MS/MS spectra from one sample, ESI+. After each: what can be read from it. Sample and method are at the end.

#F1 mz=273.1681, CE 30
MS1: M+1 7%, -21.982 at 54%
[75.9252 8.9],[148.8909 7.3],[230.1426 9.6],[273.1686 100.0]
Composition C12H26NaO5+; not identified further. This ion alone may not settle the call. It comes off at 257 s.

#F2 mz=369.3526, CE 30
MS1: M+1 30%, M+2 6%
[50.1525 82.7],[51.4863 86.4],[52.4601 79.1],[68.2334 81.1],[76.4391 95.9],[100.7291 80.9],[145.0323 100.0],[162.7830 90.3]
Tentative composition C27H45+. This scan alone may not settle the call. Much of the strong signal is not assigned to this ion. It comes off at 257 s.

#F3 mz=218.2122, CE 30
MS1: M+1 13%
[57.0701 2.0] (C4H9+),[65.9388 1.1],[70.0653 2.1] (C4H8N+),[71.0857 1.4] (C5H11+),[87.9133 1.0],[88.0759 7.6] (C4H10NO+),[102.0913 2.1] (C5H12NO+),[106.0866 7.0] (C4H12NO2+),[200.2011 8.6] (C12H26NO+ (H2O lost)),[201.2041 1.5],[218.2121 100.0] (precursor)
Tentatively 2-[2-hydroxyethyl(octyl)amino]ethanol, CCCCCCCCN(CCO)CCO (C12H27NO2, [M+H]+). Class: Organonitrogen compounds. Estimated probability 0.58. It comes off at 257 s.
Structure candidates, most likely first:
  2-[2-hydroxyethyl(octyl)amino]ethanol, CCCCCCCCN(CCO)CCO as [M+H]+, p=58%
  Dodecanoic acid, CCCCCCCCCCCC(=O)O as [M+NH4]+, p=7%
  something else, p=35%

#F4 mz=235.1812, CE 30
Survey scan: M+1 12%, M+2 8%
[58.2452 5.4],[86.0967 100.0] (C5H12N+),[116.3784 6.7],[213.5723 5.3],[235.1778 9.0]
C14H23N2O+; most likely C14H22N2O as [M+H]+. No structure assigned. This scan alone may not settle the call. Estimated probability 0.91. It comes off at 258 s.

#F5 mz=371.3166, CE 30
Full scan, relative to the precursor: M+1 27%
[62.9649 49.0],[101.0602 84.8] (C5H9O2+),[111.0441 95.8] (C6H7O2+),[120.0411 53.5],[129.0552 100.0] (C6H9O3+),[163.1369 48.5]
Tentatively Di(2-ethylhexyl) adipate, CCCCC(CC)COC(=O)CCCCC(=O)OCC(CC)CCCC (C22H42O4, [M+H]+). Class: Fatty Acyls. Estimated probability 0.54. It comes off at 258 s.
Structure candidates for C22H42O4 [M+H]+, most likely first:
  Di(2-ethylhexyl) adipate, CCCCC(CC)COC(=O)CCCCC(=O)OCC(CC)CCCC, p=54%
  Dioctyl adipate, CCCCCCCCOC(=O)CCCCC(=O)OCCCCCCCC, p=10%
  something else, p=36%

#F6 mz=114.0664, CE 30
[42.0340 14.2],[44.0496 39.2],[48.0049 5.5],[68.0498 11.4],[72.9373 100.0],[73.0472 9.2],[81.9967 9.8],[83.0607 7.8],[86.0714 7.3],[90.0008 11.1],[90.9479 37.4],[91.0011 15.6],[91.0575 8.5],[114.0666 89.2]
Tentative composition C4H8N3O+. This spectrum alone may not be enough to confirm it. The spectrum may be mixed. It comes off at 258 s.

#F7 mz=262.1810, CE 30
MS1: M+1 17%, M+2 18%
[58.0654 28.4] (C3H8N+),[173.9280 12.0],[189.0901 12.6],[262.1819 100.0] (precursor)
Composition C16H24NO2+; not identified further. This scan alone may not settle the call. Estimated probability 0.94. It comes off at 258 s.
Structure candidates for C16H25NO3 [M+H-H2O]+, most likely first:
  Axomadol, COc1cccc(C2(O)CC(O)CCC2CN(C)C)c1, p=30%
  something else, p=70%

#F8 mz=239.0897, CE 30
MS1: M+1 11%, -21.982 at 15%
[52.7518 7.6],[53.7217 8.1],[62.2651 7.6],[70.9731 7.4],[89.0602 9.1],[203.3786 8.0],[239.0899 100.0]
Composition C10H16NaO5+; not identified further. This ion alone may not settle the call. It comes off at 259 s.

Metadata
Acquired on: Thermo Orbitrap Exploris 120
Study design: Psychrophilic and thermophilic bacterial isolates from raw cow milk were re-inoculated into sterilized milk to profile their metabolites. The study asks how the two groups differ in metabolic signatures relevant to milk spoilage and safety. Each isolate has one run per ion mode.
Material: sterilized milk culture
Strain: isolate BR2
Method: positive ion mode
Treatment: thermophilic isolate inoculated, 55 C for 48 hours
Group: thermophile
Data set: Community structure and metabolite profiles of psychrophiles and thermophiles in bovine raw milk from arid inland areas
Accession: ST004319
